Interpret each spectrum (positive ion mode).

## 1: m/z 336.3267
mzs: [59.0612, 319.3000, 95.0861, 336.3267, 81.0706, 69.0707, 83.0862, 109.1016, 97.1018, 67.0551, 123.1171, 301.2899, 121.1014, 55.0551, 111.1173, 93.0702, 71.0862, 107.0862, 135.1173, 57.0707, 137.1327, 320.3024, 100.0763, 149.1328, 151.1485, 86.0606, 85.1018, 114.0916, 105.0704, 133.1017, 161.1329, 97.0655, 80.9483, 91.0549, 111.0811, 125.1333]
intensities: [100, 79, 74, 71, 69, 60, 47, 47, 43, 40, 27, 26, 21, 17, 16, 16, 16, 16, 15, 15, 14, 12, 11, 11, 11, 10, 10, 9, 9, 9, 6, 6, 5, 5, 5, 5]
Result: Ion formula C22H42NO+; adduct and structure open. A better scan would help confirm this. Estimated probability 0.93. Observed at 3.6 min.
Peak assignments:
- 55.0551: C4H7+
- 57.0707: C4H9+
- 67.0551: C5H7+
- 69.0707: C5H9+
- 71.0862: C5H11+
- 81.0706: C6H9+
- 83.0862: C6H11+
- 85.1018: C6H13+
- 86.0606: C4H8NO+
- 91.0549: C7H7+
- 93.0702: C7H9+
- 95.0861: C7H11+
- 97.0655: C6H9O+
- 97.1018: C7H13+
- 100.0763: C5H10NO+
- 105.0704: C8H9+
- 107.0862: C8H11+
- 109.1016: C8H13+
- 111.0811: C7H11O+
- 111.1173: C8H15+
- 114.0916: C6H12NO+
- 121.1014: C9H13+
- 123.1171: C9H15+
- 125.1333: C9H17+
- 133.1017: C10H13+
- 135.1173: C10H15+
- 137.1327: C10H17+
- 149.1328: C11H17+
- 151.1485: C11H19+
- 161.1329: C12H17+
- 301.2899: C22H37+ loss of H2O + NH3
- 319.3000: C22H39O+ loss of NH3
- 336.3267: C22H42NO+ precursor

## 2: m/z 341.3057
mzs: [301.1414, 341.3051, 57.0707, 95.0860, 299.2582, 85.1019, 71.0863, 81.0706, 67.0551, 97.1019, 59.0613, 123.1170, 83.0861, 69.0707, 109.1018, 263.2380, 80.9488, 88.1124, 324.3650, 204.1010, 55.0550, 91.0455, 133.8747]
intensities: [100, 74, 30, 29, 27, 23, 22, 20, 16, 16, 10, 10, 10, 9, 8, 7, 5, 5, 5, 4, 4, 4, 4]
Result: Ion formula C21H41O3+; adduct and structure open. Class: Glycerolipids. A better scan would help confirm this. Estimated probability 0.94. Observed at 3.6 min.
Peak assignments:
- 55.0550: C4H7+
- 57.0707: C4H9+
- 67.0551: C5H7+
- 69.0707: C5H9+
- 71.0863: C5H11+
- 81.0706: C6H9+
- 83.0861: C6H11+
- 85.1019: C6H13+
- 95.0860: C7H11+
- 97.1019: C7H13+
- 109.1018: C8H13+
- 123.1170: C9H15+
- 263.2380: C18H31O+ loss of C3H10O2
- 299.2582: C18H35O3+ loss of C3H6
- 341.3051: C21H41O3+ precursor

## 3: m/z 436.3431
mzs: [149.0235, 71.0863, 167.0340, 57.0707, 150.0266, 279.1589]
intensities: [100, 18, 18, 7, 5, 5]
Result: C26H46NO4+; most likely C26H42O4 as [M+NH4]+. No structure assigned. Class: Benzene and substituted derivatives. Estimated probability 0.93. Observed at 3.6 min.
Structure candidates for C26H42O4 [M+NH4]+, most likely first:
- Dinonyl phthalate, CCCCCCCCCOC(=O)c1ccccc1C(=O)OCCCCCCCCC (0.11)
- Octyl decyl phthalate, CCCCCCCCCCOC(=O)c1ccccc1C(=O)OCCCCCCCC (0.05)
- 1-O-heptyl 2-O-undecyl benzene-1,2-dicarboxylate, CCCCCCCCCCCOC(=O)c1ccccc1C(=O)OCCCCCCC (0.04)
- bis(2-ethylheptyl) benzene-1,2-dicarboxylate, CCCCCC(CC)COC(=O)c1ccccc1C(=O)OCC(CC)CCCCC (0.03)
- something else (0.77)
Peak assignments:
- 57.0707: C4H9+
- 71.0863: C5H11+
- 149.0235: C8H5O3+
- 167.0340: C8H7O4+
- 279.1589: C16H23O4+

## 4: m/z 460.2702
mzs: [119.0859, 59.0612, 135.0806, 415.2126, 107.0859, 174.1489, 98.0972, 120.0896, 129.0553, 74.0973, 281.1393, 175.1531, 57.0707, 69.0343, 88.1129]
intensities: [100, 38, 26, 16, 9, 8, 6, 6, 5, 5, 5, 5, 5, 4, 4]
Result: Neutral losses: C2H7N to 415.2126. By mass alone: 119.0859 C9H11+, 107.0859 C8H11+, 98.0972 C6H12N+, 74.0973 C4H12N+, 59.0612 C2H7N2+. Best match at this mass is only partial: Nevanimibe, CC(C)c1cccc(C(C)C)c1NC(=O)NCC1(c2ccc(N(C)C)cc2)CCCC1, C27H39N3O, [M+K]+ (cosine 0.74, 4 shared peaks). Observed at 3.6 min.

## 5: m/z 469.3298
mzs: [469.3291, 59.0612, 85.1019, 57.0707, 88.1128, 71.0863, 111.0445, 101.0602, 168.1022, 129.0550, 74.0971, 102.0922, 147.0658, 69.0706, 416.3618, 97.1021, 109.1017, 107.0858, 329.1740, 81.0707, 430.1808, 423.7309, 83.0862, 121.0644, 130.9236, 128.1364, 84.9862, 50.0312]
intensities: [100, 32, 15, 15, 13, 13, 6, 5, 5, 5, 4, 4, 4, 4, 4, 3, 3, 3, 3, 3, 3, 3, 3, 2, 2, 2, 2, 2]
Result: Ion formula probably C28H46NaO4+. Another ion of the same compound would help confirm this. Estimated probability 0.60. Observed at 3.6 min.
Peak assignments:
- 57.0707: C4H9+
- 69.0706: C5H9+
- 71.0863: C5H11+
- 81.0707: C6H9+
- 83.0862: C6H11+
- 85.1019: C6H13+
- 97.1021: C7H13+
- 101.0602: C5H9O2+
- 107.0858: C8H11+
- 109.1017: C8H13+
- 111.0445: C6H7O2+
- 121.0644: C8H9O+
- 129.0550: C6H9O3+
- 147.0658: C6H11O4+
- 329.1740: C18H26NaO4+
- 469.3291: C28H46NaO4+ precursor

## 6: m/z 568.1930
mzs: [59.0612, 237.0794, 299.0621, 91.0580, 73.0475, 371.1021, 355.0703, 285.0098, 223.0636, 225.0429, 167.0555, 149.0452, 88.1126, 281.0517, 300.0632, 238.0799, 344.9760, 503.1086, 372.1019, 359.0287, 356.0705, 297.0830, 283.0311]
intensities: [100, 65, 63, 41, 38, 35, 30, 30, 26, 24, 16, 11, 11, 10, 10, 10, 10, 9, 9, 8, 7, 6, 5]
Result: By mass alone: 88.1126 C5H14N+, 59.0612 C2H7N2+. Observed at 3.6 min.

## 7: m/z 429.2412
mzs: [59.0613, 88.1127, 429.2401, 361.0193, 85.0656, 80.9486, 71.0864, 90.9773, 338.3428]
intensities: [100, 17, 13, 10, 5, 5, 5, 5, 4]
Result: By mass alone: 88.1127 C5H14N+, 85.0656 C5H9O+, 59.0613 C2H7N2+. Observed at 3.6 min.

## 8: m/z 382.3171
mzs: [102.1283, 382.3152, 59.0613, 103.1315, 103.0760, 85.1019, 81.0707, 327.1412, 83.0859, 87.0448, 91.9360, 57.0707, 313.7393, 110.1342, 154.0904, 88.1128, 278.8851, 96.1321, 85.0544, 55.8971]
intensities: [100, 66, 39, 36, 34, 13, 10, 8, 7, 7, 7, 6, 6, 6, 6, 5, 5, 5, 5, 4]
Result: By mass alone: 103.0760 C5H11O2+, 102.1283 C6H16N+, 88.1128 C5H14N+, 87.0448 C4H7O2+, 85.1019 C6H13+, 83.0859 C6H11+, 81.0707 C6H9+, 59.0613 C2H7N2+, 57.0707 C4H9+. Observed at 3.7 min.

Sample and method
Species: Homo sapiens
Study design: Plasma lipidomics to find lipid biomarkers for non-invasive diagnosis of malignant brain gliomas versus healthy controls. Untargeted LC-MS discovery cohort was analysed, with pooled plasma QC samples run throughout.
Extract: chloroform/methanol (2:1)
Material: plasma
Data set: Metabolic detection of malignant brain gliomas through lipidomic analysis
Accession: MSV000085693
